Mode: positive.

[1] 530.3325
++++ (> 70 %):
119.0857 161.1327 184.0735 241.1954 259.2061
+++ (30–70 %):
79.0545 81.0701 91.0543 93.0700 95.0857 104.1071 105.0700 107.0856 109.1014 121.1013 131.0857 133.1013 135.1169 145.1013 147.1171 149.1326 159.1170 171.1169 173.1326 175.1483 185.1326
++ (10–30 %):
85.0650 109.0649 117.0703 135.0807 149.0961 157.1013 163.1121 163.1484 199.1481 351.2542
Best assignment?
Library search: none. Candidate ion formulas, none certain: C27H48NO9+ 0.80. If C27H48NO9+: peaks explained: 351.2542 C21H35O4+, 259.2061 C18H27O+, 241.1954 C18H25+, 199.1481 C15H19+, 185.1326 C14H17+, 175.1483 C13H19+, 173.1326 C13H17+, 171.1169 C13H15+, 163.1484 C12H19+, 163.1121 C11H15O+, 161.1327 C12H17+, 159.1170 C12H15+, 157.1013 C12H13+, 149.1326 C11H17+, 149.0961 C10H13O+, 147.1171 C11H15+, 135.1169 C10H15+, 135.0807 C9H11O+, 131.0857 C10H11+, 119.0857 C9H11+, 117.0703 C9H9+, 109.1014 C8H13+, 109.0649 C7H9O+, 107.0856 C8H11+, 105.0700 C8H9+, 95.0857 C7H11+, 93.0700 C7H9+, 91.0543 C7H7+, 85.0650 C5H9O+, 81.0701 C6H9+, 79.0545 C6H7+. Observed at 585 s.

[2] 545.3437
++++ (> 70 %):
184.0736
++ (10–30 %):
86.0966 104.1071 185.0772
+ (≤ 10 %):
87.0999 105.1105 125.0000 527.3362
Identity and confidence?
Tentatively the lipid LPC 20:4 (C28H50NO7P, [M+H]+). What was isolated is the M+1 isotope of that ion. (p = 0.58). Observed at 589 s.

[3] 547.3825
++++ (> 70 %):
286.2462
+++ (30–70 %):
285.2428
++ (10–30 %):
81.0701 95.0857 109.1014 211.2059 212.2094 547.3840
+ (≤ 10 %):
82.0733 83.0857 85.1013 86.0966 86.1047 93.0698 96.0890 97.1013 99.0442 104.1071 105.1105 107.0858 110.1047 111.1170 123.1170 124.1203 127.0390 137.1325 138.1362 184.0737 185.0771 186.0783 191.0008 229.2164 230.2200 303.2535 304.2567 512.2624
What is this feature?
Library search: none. No formula scored well. Small ions: 123.1170 C9H15+, 109.1014 C8H13+, 104.1071 C5H14NO+, 97.1013 C7H13+, 95.0857 C7H11+, 85.1013 C6H13+, 81.0701 C6H9+. Observed at 592 s.

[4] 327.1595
++++ (> 70 %):
137.0599 [C8H9O2+] 277.1803
+++ (30–70 %):
81.0701 [C6H9+] 327.1590 [precursor]
++ (10–30 %):
79.0545 [C6H7+] 95.0492 [C6H7O+] 95.0857 [C7H11+] 105.0700 [C8H9+] 107.0493 [C7H7O+] 107.0857 [C8H11+] 109.0650 [C7H9O+] 111.0441 [C6H7O2+] 119.0857 [C9H11+] 131.0857 [C10H11+] 133.0650 [C9H9O+] 133.1014 135.0443 [C8H7O2+] 135.0805 [C9H11O+] 145.0649 [C10H9O+] 145.1013 147.0442 [C9H7O2+] 147.1170 [C11H15+] 159.0807 [C11H11O+] 161.0964 [C11H13O+] 173.0961 [C12H13O+] 201.0912 [C13H13O2+] 203.1799 207.0653 [C11H11O4+] 231.1748 243.1017 [C15H15O3+] 249.1854 267.1382 [C18H19O2+] 295.1918 309.1490 [C20H21O3+]
+ (≤ 10 %):
121.1012 175.1120 [C12H15O+]
Which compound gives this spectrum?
Tentative composition C20H23O4+. (p = 0.77). Observed at 594 s.

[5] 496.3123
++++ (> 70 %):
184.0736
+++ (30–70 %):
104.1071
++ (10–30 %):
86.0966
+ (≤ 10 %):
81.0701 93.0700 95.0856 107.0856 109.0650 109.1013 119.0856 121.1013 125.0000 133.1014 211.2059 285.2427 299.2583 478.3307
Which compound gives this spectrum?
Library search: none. No formula scored well. Small ions: 104.1071 C5H14NO+, 86.0966 C5H12N+. Observed at 601 s.

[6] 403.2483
++++ (> 70 %):
284.2669
+++ (30–70 %):
329.1735
++ (10–30 %):
79.0546 [C6H7+] 81.0701 [C6H9+] 93.0701 [C7H9+] 95.0857 [C7H11+] 105.0701 [C8H9+] 107.0857 [C8H11+] 109.0649 [C7H9O+] 109.1013 [C8H13+] 119.0856 [C9H11+] 121.1014 123.0807 [C8H11O+] 131.0856 [C10H11+] 133.1011 135.0805 [C9H11O+] 145.1013 149.0965 [C10H13O+] 283.2638 385.2405 403.2513 [precursor]
+ (≤ 10 %):
83.0495 [C5H7O+] 91.0544 [C7H7+] 95.0493 [C6H7O+] 121.0648 [C8H9O+] 137.0964 [C9H13O+] 143.0863 [C11H11+] 147.0807 [C10H11O+] 151.0756 [C9H11O2+] 151.1120 [C10H15O+] 157.1013 [C12H13+] 159.1169 [C12H15+] 161.0965 [C11H13O+] 173.1325 [C13H17+] 187.1124 [C13H15O+] 371.2234
Identity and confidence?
Ion C24H35O5+, likely [M+H]+ of C24H34O5; structure open. (p = 0.78). Observed at 603 s.

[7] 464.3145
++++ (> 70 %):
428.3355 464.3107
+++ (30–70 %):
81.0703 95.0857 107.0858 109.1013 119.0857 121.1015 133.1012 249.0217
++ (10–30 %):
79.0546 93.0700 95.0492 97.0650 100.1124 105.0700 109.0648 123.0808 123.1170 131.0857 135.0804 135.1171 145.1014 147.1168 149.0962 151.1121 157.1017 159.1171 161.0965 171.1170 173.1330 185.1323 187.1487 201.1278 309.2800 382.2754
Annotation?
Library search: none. No formula scored well. Small ions: 173.1330 C13H17+, 171.1170 C13H15+, 159.1171 C12H15+, 157.1017 C12H13+, 151.1121 C10H15O+, 149.0962 C10H13O+, 147.1168 C11H15+, 135.1171 C10H15+, 135.0804 C9H11O+, 131.0857 C10H11+, 123.1170 C9H15+, 123.0808 C8H11O+, 119.0857 C9H11+, 109.1013 C8H13+, 109.0648 C7H9O+, 107.0858 C8H11+, 105.0700 C8H9+, 100.1124 C6H14N+, 97.0650 C6H9O+, 95.0857 C7H11+, 95.0492 C6H7O+, 93.0700 C7H9+, 81.0703 C6H9+, 79.0546 C6H7+. Observed at 605 s.

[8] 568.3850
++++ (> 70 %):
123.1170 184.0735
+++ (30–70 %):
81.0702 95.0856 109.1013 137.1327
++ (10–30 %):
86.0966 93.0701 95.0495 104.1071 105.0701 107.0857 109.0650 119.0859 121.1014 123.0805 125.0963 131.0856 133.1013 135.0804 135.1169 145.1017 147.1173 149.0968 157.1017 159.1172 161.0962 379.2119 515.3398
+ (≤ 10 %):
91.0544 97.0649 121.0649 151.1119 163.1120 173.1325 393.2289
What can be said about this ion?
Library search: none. No formula scored well. Small ions: 173.1325 C13H17+, 163.1120 C11H15O+, 159.1172 C12H15+, 157.1017 C12H13+, 151.1119 C10H15O+, 149.0968 C10H13O+, 147.1173 C11H15+, 137.1327 C10H17+, 135.1169 C10H15+, 135.0804 C9H11O+, 131.0856 C10H11+, 125.0963 C8H13O+, 123.1170 C9H15+, 123.0805 C8H11O+, 121.0649 C8H9O+, 119.0859 C9H11+, 109.1013 C8H13+, 109.0650 C7H9O+, 107.0857 C8H11+, 105.0701 C8H9+, 104.1071 C5H14NO+, 97.0649 C6H9O+, 95.0856 C7H11+, 95.0495 C6H7O+, 93.0701 C7H9+, 91.0544 C7H7+, 86.0966 C5H12N+, 81.0702 C6H9+. Observed at 605 s.

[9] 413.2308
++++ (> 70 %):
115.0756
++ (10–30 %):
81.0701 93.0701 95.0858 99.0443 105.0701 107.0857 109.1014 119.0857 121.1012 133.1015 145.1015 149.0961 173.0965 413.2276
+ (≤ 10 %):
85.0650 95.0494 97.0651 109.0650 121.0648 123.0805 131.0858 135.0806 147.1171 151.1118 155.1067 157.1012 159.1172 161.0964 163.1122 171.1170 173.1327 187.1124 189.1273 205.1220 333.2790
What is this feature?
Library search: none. Candidate ion formulas, none certain: C18H38O8P+ 0.53. If right, neutral C18H37O8P, [M+H]+. If C18H38O8P+: assigned ions: 205.1220 C13H17O2+, 189.1273 C13H17O+, 187.1124 C13H15O+, 173.1327 C13H17+, 173.0965 C12H13O+, 171.1170 C13H15+, 163.1122 C11H15O+, 161.0964 C11H13O+, 159.1172 C12H15+, 157.1012 C12H13+, 155.1067 C9H15O2+, 151.1118 C10H15O+, 149.0961 C10H13O+, 147.1171 C11H15+, 135.0806 C9H11O+, 131.0858 C10H11+, 123.0805 C8H11O+, 121.0648 C8H9O+, 119.0857 C9H11+, 115.0756 C6H11O2+, 109.1014 C8H13+, 109.0650 C7H9O+, 107.0857 C8H11+, 105.0701 C8H9+, 99.0443 C5H7O2+, 97.0651 C6H9O+, 95.0858 C7H11+, 95.0494 C6H7O+, 93.0701 C7H9+, 85.0650 C5H9O+, 81.0701 C6H9+. Observed at 607 s.

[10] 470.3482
++++ (> 70 %):
95.0857 [C7H11+] 109.1014 [C8H13+] 389.2700 [C24H37O4+]
+++ (30–70 %):
81.0702 [C6H9+] 83.0494 [C5H7O+] 93.0702 [C7H9+] 95.0492 [C6H7O+] 105.0700 [C8H9+] 107.0858 [C8H11+] 109.0649 [C7H9O+] 119.0858 [C9H11+] 121.1015 133.1015 135.0806 [C9H11O+] 145.1013 149.0965 [C10H13O+] 155.0709 [C8H11O3+] 159.1171 [C12H15+] 161.1328 [C12H17+] 169.0862 [C9H13O3+] 321.2070 407.2801 [C24H39O5+]
++ (10–30 %):
123.0806 [C8H11O+] 123.1169 [C9H15+] 131.0857 [C10H11+] 135.1171 [C10H15+] 137.0964 [C9H13O+] 147.0808 [C10H11O+] 147.1171 [C11H15+] 151.0759 [C9H11O2+] 151.1125 [C10H15O+] 177.0914 [C11H13O2+] 187.1121 [C13H15O+] 195.1013 [C11H15O3+] 385.2386 403.2500
What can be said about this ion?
Tentative composition C26H48NO6+. (p = 0.75). Observed at 609 s.

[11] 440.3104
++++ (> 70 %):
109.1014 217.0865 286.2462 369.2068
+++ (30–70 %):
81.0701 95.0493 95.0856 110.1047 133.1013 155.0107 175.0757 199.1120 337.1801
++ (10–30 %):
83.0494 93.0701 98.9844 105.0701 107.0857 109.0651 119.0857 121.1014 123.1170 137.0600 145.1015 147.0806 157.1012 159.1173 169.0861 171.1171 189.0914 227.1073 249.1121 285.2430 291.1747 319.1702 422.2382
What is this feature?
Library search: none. No formula scored well. Small ions: 171.1171 C13H15+, 169.0861 C9H13O3+, 159.1173 C12H15+, 157.1012 C12H13+, 137.0600 C8H9O2+, 123.1170 C9H15+, 119.0857 C9H11+, 109.1014 C8H13+, 109.0651 C7H9O+, 107.0857 C8H11+, 105.0701 C8H9+, 95.0856 C7H11+, 95.0493 C6H7O+, 93.0701 C7H9+, 83.0494 C5H7O+, 81.0701 C6H9+. Observed at 611 s.

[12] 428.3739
++++ (> 70 %):
309.2793 [C20H37O2+]
+++ (30–70 %):
428.3741 [precursor]
++ (10–30 %):
95.0857 [C7H11+] 99.0442 [C5H7O2+] 121.1014
+ (≤ 10 %):
79.0545 81.0701 [C6H9+] 83.0858 [C6H11+] 93.0700 [C7H9+] 97.0650 [C6H9O+] 97.1013 [C7H13+] 107.0857 [C8H11+] 109.1014 [C8H13+] 111.0805 123.1171 135.1170 [C10H15+] 149.1329 247.2425
What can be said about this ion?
Ion C25H50NO4+, likely [M]+ of C25H50NO4; structure open. (p = 0.86). Observed at 612 s.

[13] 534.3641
++++ (> 70 %):
81.0701 [C6H9+] 95.0857 [C7H11+] 109.1014 [C8H13+] 263.2374 [C18H31O+] 439.2253
+++ (30–70 %):
93.0701 [C7H9+] 105.0701 [C8H9+] 107.0856 [C8H11+] 119.0856 [C9H11+] 121.1013 123.1171 [C9H15+] 133.1013 135.1169 [C10H15+] 147.1170 [C11H15+] 149.0962 [C10H13O+] 151.0756 [C9H11O2+] 161.1328 [C12H17+] 169.0861 [C9H13O3+] 195.1017 [C11H15O3+] 213.1118 [C11H17O4+] 245.2269 [C18H29+] 337.2743 [C21H37O3+] 385.2384 403.2492 [C24H35O5+]
++ (10–30 %):
79.0545 [C6H7+] 95.0492 [C6H7O+] 97.0650 [C6H9O+] 109.0652 [C7H9O+] 125.0600 [C7H9O2+] 131.0859 [C10H11+] 135.0806 [C9H11O+] 145.1014 147.0810 [C10H11O+] 159.1171 [C12H15+] 175.1485 [C13H19+] 177.0917 [C11H13O2+]
Identity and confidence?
Tentative composition C27H52NO9+. (p = 0.83). Observed at 615 s.

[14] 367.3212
++++ (> 70 %):
81.0702 [C6H9+] 95.0857 [C7H11+] 261.1855 278.1906 317.2119
+++ (30–70 %):
85.0650 [C5H9O+] 93.0700 [C7H9+] 105.0699 [C8H9+] 107.0856 [C8H11+] 109.0650 [C7H9O+] 109.1014 [C8H13+] 119.0857 [C9H11+] 121.1013 133.1013 135.1169 [C10H15+] 137.0963 [C9H13O+] 145.1015 149.0963 [C10H13O+] 159.1166 [C12H15+] 163.0756 191.1071
++ (10–30 %):
97.0652 [C6H9O+] 99.0805 [C6H11O+] 123.0807 [C8H11O+] 123.1168 [C9H15+] 125.0964 [C8H13O+] 131.0858 [C10H11+] 135.0808 [C9H11O+] 137.1329 [C10H17+] 153.1279 [C10H17O+] 161.0968 [C11H13O+] 161.1328 [C12H17+] 171.1166 [C13H15+] 173.1329 [C13H17+] 304.2352 322.1798
What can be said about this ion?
Tentative composition C23H43O3+. The call may need more than this one scan. (p = 0.72). Observed at 620 s.

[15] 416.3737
++++ (> 70 %):
132.1021 [C6H14NO2+] 311.2949 [C20H39O2+] 416.3740 [precursor]
++ (10–30 %):
114.0915 [C6H12NO+]
+ (≤ 10 %):
84.0809 88.0759 [C4H10NO+] 95.0857 99.0441 109.1014 150.1127 [C6H16NO3+] 155.1069 [C9H15O2+] 283.2637 335.2227
Which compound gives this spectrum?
[M+H]+ of C24H49NO4; a weak lead is CCCCCCCCCCCCCCCCCC(=O)OCCN(CCO)CCO or something close to it. Likely class: Fatty Acyls. (p = 0.64). Observed at 621 s.
Chance of each structure for C24H49NO4 [M+H]+: 64% CCCCCCCCCCCCCCCCCC(=O)OCCN(CCO)CCO; 36% something else

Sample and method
Source given for the study: Ocean Environmental Samples
Acquired on: Q Exactive
Method: Q Exactive
Setting: ocean, CCE P2107 cruise
Data set: 220420 CCEP2107JA EnvMetabOrbi
